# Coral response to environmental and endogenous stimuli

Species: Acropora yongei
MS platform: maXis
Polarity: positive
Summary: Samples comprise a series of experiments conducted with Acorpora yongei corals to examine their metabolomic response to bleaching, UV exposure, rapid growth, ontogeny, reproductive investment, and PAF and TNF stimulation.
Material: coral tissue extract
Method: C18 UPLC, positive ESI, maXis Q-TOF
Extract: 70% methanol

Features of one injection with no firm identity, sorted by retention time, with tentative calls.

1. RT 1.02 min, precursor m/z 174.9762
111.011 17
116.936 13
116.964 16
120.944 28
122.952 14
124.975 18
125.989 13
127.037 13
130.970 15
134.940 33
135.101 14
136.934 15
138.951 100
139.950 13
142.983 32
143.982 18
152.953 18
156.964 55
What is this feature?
Likely inorganic or metal-containing ion. A better scan would help confirm this. (p = 0.59)

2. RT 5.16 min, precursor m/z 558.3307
99.079 12 C6H11O+
104.103 21
107.965 10
153.094 12
184.075 100
202.125 13
237.107 10
263.009 13
311.204 12
319.217 11
352.327 11
429.157 11
456.403 13
467.301 13
469.303 13
525.174 10
540.299 15
556.232 13
What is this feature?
Likely CCCCCCCCCCCCCCCC(=O)Nc1cc([N+](=O)[O-])ccc1OP(=O)(O)OCC[N+](C)(C)C or a close isomer (C27H49N3O7P, [M]+). (p = 0.71).
Ranked candidates for C27H49N3O7P [M]+: CCCCCCCCCCCCCCCC(=O)Nc1cc([N+](=O)[O-])ccc1OP(=O)(O)OCC[N+](C)(C)C (71%); other (29%)

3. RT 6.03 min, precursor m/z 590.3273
146.983 93
179.144 13 C12H19O+
184.075 54
331.266 21 C22H35O2+
349.202 19
375.300 16
385.276 29
386.277 14
405.299 100
406.306 33
407.255 60
408.261 13
437.531 14
531.247 67 C27H41NaO7P+
532.246 49 C26H40NNaO7P+
533.255 16
557.849 13
590.330 19
Identity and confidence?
A weak lead: LPC 22:6, C30H50NO7P, [M+Na]+. A better scan would help confirm this. (p = 0.56)

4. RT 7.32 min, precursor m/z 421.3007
101.054 8
129.066 14
133.087 9
147.048 10
153.091 8 C9H13O2+
183.060 8
192.824 9
203.096 7
329.232 8 C18H33O5+
333.205 12 C20H29O4+
354.177 9
375.157 8
385.271 12 C25H37O3+
403.281 100 C25H39O4+
403.334 10
404.282 23
419.270 8
419.343 8
Identity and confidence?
Best ion formula, uncertain: C25H41O5+. A better scan would help confirm this. (p = 0.77)

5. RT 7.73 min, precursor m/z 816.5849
119.086 11 C9H11+
142.960 12
171.100 11 C9H15O3+
184.074 100
185.083 11
325.169 11
333.188 11
336.933 13
403.262 10
455.231 13
480.851 11
573.134 11
632.869 11
637.885 11
689.766 11
780.576 13
814.588 17
816.575 43 C44H83NO10P+ precursor
Identity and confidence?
A weak lead: PC 36:3;O2, C44H82NO10P, [M+H]+. A better scan would help confirm this. (p = 0.68)

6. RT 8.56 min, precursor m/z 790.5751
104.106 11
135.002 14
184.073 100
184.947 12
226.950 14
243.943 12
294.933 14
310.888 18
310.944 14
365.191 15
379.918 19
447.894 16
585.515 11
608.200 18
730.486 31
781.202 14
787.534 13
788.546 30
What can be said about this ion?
A weak lead: PC O-38:6;O, C46H82NO8P, [M+H-H2O]+. Some main peaks are unassigned, so the spectrum may be mixed.

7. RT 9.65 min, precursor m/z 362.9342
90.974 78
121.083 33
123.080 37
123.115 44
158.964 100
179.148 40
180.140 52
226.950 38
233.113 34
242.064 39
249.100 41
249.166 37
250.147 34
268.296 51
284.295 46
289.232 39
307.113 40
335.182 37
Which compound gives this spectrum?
Likely inorganic or metal-containing ion. A better scan would help confirm this. (p = 0.69)

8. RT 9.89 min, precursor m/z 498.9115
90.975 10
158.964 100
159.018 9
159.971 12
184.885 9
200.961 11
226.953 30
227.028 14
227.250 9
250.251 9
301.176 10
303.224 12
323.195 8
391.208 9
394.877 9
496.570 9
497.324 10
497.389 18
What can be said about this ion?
Likely inorganic or metal-containing ion. A better scan would help confirm this. (p = 0.70)

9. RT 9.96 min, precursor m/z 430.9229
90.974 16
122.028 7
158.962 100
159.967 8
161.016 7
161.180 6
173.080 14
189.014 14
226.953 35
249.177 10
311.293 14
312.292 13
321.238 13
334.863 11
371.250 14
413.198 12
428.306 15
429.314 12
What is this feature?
Likely inorganic or metal-containing ion. (p = 0.80)

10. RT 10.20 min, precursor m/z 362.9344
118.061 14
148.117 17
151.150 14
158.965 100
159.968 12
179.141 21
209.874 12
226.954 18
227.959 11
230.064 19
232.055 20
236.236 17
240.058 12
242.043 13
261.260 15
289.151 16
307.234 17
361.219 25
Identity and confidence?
Likely inorganic or metal-containing ion. A better scan would help confirm this. (p = 0.72)

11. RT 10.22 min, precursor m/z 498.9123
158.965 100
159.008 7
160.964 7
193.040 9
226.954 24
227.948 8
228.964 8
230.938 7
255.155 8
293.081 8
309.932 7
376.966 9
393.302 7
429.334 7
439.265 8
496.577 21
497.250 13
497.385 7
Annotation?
Likely inorganic or metal-containing ion. A better scan would help confirm this. (p = 0.67)

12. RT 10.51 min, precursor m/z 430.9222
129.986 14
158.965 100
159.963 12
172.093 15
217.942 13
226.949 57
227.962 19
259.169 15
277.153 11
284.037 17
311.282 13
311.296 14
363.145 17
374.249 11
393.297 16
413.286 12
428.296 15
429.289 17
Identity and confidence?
Likely inorganic or metal-containing ion. A better scan would help confirm this. (p = 0.75)

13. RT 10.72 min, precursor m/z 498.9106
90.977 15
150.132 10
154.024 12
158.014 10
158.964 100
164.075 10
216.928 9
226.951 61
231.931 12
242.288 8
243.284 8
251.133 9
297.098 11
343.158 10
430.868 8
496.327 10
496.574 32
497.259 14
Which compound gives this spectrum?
Likely inorganic or metal-containing ion. A better scan would help confirm this. (p = 0.72)

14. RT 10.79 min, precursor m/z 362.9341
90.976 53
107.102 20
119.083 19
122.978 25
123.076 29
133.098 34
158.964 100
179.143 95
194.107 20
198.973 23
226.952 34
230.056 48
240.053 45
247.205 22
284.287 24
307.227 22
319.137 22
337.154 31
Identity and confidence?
Likely inorganic or metal-containing ion. A better scan would help confirm this. (p = 0.68)

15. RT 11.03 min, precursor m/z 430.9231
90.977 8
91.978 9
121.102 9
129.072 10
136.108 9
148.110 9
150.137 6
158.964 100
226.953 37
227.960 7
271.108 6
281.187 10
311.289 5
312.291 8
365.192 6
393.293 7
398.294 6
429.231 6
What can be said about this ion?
Likely inorganic or metal-containing ion. A better scan would help confirm this. (p = 0.69)
